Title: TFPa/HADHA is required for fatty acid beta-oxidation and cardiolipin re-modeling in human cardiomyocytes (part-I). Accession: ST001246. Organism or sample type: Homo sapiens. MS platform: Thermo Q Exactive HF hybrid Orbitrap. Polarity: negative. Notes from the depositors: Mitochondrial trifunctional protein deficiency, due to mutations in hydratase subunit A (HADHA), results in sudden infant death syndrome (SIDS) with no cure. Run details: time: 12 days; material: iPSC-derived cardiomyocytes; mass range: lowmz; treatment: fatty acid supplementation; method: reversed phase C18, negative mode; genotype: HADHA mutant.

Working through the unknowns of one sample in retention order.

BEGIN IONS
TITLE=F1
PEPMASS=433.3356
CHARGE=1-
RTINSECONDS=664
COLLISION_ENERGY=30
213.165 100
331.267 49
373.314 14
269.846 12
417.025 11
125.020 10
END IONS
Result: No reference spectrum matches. Formula candidates: C24H49O4S-, score 0.11. Precursor loses C2H4O2 to 373.314.

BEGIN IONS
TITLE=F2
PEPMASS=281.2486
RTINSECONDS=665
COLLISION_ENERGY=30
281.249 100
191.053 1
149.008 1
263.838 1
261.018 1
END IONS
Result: Ion formula probably C18H33O2-.

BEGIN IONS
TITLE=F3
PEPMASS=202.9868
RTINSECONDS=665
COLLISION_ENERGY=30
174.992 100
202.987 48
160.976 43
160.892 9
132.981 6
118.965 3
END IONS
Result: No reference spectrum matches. Formula candidates: C5H4N2O5P-, score 0.68. Assuming C5H4N2O5P-: fragment formulas: 174.992 C4H4N2O4P-, 160.976 C3H2N2O4P-, 132.981 C2H2N2O3P-. Precursor loses CO to 174.992, C2H2O to 160.976.

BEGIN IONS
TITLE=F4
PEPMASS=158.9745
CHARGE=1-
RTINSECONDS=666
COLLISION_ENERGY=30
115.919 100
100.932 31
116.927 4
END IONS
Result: Reads as inorganic or metal-containing ion. Estimated probability 0.80.

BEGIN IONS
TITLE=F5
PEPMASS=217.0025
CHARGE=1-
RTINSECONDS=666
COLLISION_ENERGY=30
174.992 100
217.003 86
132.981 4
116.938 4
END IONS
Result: Reads as inorganic or metal-containing ion. A better scan would help confirm this. Estimated probability 0.78.

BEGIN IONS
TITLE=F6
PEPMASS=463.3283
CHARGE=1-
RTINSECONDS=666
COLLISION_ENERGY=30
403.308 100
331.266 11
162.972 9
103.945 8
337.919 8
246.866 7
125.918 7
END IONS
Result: Ion formula C24H47O8-; adduct and structure open. A better scan would help confirm this.

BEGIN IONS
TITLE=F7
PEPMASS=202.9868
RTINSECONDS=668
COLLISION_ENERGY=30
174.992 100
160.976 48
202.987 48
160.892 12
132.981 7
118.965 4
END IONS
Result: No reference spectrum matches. Formula candidates: C5H4N2O5P-, score 0.66. Assuming C5H4N2O5P-: peaks explained: 174.992 C4H4N2O4P-, 160.976 C3H2N2O4P-, 132.981 C2H2N2O3P-. Precursor loses CO to 174.992, C2H2O to 160.976.

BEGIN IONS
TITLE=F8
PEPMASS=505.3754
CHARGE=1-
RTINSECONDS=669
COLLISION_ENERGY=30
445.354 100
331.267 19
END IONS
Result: Ion formula C27H53O8-; adduct and structure open. A better scan would help confirm this. Estimated probability 0.92.
Peaks: 445.354: C25H49O6- (C2H4O2 lost)

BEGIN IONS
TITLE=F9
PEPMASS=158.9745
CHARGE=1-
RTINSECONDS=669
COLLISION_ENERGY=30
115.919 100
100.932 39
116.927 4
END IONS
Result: Reads as inorganic or metal-containing ion. Estimated probability 0.80.

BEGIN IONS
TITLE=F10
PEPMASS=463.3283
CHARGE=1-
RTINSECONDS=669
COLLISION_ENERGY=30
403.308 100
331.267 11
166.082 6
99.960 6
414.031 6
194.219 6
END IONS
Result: Ion formula probably C24H47O8-.

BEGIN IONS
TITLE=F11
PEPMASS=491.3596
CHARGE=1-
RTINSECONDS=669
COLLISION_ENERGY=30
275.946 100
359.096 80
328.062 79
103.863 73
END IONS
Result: Ion formula probably C26H51O8-. A better scan would help confirm this. Some main peaks are unassigned, so the spectrum may be mixed.

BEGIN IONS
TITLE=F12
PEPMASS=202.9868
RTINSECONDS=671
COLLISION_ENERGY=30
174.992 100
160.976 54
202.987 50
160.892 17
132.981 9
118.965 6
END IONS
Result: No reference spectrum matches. Formula candidates: C5H4N2O5P-, score 0.74. Assuming C5H4N2O5P-: fragments: 174.992 C4H4N2O4P-, 160.976 C3H2N2O4P-, 132.981 C2H2N2O3P-. Precursor loses CO to 174.992, C2H2O to 160.976.

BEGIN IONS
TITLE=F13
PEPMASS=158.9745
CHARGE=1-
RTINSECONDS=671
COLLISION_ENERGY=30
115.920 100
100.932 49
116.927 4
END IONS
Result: Reads as inorganic or metal-containing ion. Estimated probability 0.80.

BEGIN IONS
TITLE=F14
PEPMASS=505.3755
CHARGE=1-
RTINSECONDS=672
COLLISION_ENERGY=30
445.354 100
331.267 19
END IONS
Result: Ion formula C27H53O8-; adduct and structure open. A better scan would help confirm this. Estimated probability 0.91.
Peaks: 445.354: C25H49O6- (C2H4O2 lost)

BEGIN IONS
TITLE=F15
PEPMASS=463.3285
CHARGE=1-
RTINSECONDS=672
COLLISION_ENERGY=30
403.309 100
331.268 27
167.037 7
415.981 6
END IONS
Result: Ion formula C24H47O8-; adduct and structure open. A better scan would help confirm this.

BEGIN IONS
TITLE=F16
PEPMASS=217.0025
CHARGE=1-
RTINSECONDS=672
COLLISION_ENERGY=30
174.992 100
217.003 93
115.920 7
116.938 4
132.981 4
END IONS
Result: Reads as inorganic or metal-containing ion. A better scan would help confirm this. Estimated probability 0.78.
